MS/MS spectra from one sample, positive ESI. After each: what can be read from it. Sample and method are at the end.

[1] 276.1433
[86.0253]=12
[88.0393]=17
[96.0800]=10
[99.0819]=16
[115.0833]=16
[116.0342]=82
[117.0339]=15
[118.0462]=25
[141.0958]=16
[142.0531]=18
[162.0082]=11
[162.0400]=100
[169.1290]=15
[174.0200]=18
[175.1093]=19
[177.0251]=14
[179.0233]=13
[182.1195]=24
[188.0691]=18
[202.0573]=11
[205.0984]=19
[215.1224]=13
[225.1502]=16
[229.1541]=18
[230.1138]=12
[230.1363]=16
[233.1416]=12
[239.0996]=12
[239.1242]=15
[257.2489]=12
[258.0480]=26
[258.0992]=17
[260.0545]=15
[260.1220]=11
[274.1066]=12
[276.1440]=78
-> Losses from the precursor: CH2O2 to 230.1363. By mass alone: 88.0393 C3H6NO2+, 86.0253 C3H4NO2+. Formula: undetermined. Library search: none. Retention 1.9 min.

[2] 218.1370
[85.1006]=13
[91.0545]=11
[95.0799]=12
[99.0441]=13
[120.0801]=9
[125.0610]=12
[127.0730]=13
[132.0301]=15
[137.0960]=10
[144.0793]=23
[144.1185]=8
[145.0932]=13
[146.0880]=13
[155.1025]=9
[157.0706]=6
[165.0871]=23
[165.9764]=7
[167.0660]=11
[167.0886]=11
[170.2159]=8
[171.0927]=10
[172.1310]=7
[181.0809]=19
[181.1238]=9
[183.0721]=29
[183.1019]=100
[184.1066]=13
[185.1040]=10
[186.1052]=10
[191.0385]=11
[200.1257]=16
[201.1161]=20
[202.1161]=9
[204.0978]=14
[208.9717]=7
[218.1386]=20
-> Ion formula probably C10H20NO4+. Retention 1.9 min.

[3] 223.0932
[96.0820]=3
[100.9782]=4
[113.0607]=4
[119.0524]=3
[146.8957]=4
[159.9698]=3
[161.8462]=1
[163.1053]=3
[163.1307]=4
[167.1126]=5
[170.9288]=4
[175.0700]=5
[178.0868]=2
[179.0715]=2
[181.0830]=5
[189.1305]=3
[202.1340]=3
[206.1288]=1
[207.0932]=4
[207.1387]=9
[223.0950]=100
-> Ion formula probably C10H16NaO4+. A better scan would help confirm this. Retention 1.9 min.

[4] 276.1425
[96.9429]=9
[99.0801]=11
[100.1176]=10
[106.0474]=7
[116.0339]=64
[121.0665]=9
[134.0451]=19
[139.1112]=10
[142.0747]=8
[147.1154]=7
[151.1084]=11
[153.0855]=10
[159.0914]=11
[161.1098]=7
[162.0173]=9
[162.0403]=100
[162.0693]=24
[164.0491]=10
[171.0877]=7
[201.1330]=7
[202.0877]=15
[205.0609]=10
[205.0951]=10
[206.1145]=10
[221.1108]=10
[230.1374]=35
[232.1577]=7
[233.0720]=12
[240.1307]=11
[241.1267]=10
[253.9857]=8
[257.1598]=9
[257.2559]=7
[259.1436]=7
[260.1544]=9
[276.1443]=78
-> Losses from the precursor: CH2O2 to 230.1374. By mass alone: 116.0339 C4H6NO3+. Formula: undetermined. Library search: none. Retention 1.9 min.

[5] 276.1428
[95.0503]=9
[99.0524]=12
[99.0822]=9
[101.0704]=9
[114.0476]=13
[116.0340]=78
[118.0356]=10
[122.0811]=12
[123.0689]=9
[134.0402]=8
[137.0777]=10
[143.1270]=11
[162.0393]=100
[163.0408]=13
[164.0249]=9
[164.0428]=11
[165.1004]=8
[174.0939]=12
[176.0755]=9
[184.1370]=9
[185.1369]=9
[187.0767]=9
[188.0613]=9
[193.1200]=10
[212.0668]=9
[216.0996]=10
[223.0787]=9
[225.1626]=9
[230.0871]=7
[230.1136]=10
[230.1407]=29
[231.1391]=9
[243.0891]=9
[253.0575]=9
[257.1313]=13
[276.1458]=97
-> By mass alone: 116.0340 C4H6NO3+, 101.0704 C4H9N2O+, 99.0822 C6H11O+. Formula candidates: C13H18N5O2+, score 0.11. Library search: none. Retention 2.0 min.

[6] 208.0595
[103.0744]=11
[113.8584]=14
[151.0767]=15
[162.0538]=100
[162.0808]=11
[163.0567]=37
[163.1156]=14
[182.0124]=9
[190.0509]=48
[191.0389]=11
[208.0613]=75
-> Composition C10H10NO4+; not identified further. A better scan would help confirm this. (p = 0.92). Retention 2.0 min.
Peaks:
  162.0538 = C9H8NO2+ (loss of CH2O2)
  190.0509 = C10H8NO3+ (loss of H2O)
  208.0613 = precursor

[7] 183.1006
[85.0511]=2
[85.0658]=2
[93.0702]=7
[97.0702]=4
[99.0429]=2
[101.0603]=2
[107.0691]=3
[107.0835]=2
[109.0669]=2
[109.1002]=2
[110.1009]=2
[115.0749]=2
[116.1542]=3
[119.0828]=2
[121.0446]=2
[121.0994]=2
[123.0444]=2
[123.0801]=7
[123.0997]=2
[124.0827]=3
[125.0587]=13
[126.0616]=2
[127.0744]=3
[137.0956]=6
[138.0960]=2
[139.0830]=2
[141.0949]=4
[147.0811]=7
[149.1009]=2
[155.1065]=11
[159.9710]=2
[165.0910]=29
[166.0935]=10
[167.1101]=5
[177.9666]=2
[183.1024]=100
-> Ion C10H15O3+, likely [M+H]+ of C10H14O3; structure open. A better scan would help confirm this. (p = 0.89). Retention 2.0 min.
Peaks:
  85.0658 = C5H9O+ (loss of C5H6O2)
  93.0702 = C7H9+ (loss of C3H6O3)
  99.0429 = C5H7O2+ (loss of C5H8O)
  101.0603 = C5H9O2+ (loss of C5H6O)
  107.0691 = C4H11O3+ (loss of C6H4)
  109.1002 = C8H13+ (loss of C2H2O3)
  115.0749 = C6H11O2+ (loss of C4H4O)
  121.0994 = C9H13+ (loss of CH2O3)
  123.0444 = C7H7O2+ (loss of C3H8O)
  123.0801 = C8H11O+ (loss of C2H4O2)
  125.0587 = C7H9O2+ (loss of C3H6O)
  127.0744 = C7H11O2+ (loss of C3H4O)
  137.0956 = C9H13O+ (loss of CH2O2)
  147.0811 = C10H11O+ (loss of 2 H2O)
  155.1065 = C9H15O2+ (loss of CO)
  165.0910 = C10H13O2+ (loss of H2O)
  183.1024 = precursor

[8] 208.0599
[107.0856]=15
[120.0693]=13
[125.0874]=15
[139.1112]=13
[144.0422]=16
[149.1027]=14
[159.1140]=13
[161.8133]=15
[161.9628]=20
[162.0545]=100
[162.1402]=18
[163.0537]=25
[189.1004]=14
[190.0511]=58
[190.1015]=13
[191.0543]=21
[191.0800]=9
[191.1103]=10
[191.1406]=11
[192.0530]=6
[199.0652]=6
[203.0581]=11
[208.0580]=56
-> Ion formula probably C10H10NO4+. Retention 2.0 min.

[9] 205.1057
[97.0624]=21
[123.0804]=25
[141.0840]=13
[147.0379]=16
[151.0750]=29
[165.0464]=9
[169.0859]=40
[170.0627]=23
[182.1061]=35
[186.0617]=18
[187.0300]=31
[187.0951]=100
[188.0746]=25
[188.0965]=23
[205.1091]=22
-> Composition C9H17O5+; not identified further. A better scan would help confirm this. Retention 2.0 min.

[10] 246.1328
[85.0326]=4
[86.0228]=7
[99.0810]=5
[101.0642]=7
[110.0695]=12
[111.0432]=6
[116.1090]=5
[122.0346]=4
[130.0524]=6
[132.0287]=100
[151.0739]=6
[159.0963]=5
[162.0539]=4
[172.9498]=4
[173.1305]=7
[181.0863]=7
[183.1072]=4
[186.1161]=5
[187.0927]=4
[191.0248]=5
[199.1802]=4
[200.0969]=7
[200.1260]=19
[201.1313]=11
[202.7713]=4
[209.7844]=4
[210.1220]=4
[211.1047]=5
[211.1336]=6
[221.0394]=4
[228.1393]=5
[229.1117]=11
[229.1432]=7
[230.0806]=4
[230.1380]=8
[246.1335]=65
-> Ion formula probably C11H20NO5+. (p = 0.54). Retention 2.0 min.
Peaks:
  86.0228 = C3H4NO2+ (loss of C8H16O3)
  99.0810 = C6H11O+ (loss of C5H9NO4)
  111.0432 = C6H7O2+ (loss of C5H13NO3)
  132.0287 = C4H6NO4+ (loss of C7H14O)
  151.0739 = C9H11O2+ (loss of C2H9NO3)
  162.0539 = C9H8NO2+ (loss of C2H12O3)
  181.0863 = C10H13O3+ (loss of CH7NO2)
  200.1260 = C10H18NO3+ (loss of CH2O2)
  246.1335 = precursor

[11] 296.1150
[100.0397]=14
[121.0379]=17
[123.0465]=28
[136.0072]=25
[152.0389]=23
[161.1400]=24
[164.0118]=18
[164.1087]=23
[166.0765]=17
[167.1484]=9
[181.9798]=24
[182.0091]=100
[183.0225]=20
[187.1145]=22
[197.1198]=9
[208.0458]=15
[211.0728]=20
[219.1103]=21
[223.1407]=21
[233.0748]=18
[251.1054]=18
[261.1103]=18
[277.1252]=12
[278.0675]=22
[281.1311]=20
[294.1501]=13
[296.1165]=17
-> Ion formula probably C11H22NO6S+. A better scan would help confirm this. Retention 2.0 min.

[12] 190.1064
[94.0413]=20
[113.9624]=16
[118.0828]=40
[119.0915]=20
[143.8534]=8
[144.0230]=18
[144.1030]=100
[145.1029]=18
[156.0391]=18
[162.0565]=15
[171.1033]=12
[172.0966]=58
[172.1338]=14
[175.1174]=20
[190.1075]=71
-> Ion formula probably C8H16NO4+. Retention 2.0 min.

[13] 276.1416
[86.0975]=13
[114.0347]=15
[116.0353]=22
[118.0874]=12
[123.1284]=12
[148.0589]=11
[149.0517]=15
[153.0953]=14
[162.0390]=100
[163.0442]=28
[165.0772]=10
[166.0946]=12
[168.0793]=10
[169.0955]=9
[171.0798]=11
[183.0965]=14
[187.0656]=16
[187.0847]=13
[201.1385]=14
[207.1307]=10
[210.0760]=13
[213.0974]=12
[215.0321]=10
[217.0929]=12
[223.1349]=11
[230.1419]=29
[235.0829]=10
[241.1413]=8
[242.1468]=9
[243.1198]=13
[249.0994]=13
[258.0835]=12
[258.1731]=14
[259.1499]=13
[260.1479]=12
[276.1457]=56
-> Ion formula probably C12H22NO6+. This spectrum alone may not be enough to confirm it. Retention 2.0 min.

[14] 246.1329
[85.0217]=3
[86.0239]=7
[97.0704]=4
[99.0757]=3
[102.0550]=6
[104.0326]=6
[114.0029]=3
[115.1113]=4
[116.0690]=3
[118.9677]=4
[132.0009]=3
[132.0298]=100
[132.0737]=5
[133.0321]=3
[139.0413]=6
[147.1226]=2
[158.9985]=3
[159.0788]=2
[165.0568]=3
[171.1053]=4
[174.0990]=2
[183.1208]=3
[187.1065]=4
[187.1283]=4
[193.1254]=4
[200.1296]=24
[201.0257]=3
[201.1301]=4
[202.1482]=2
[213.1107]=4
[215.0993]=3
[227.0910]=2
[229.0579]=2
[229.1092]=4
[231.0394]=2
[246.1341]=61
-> Ion formula probably C11H20NO5+. Likely class: Carboxylic acids and derivatives. (p = 0.66). Retention 2.1 min.
Peaks:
  86.0239 = C3H4NO2+ (loss of C8H16O3)
  102.0550 = C4H8NO2+ (loss of C7H12O3)
  104.0326 = C3H6NO3+ (loss of C8H14O2)
  132.0298 = C4H6NO4+ (loss of C7H14O)
  200.1296 = C10H18NO3+ (loss of CH2O2)
  246.1341 = precursor

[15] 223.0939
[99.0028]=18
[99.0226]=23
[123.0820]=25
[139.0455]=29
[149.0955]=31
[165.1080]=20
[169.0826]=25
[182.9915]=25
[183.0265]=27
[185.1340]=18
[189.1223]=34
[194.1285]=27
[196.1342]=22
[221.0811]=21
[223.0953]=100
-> Composition C10H16NaO4+; not identified further. A better scan would help confirm this. Retention 2.1 min.

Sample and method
Organism: Homo sapiens
Mass spectrometer: maXis
Time: Week 12
Material: skin swab, chest
Clinical group: healthy
Method: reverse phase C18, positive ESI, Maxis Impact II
Project: Lululemon clothes study
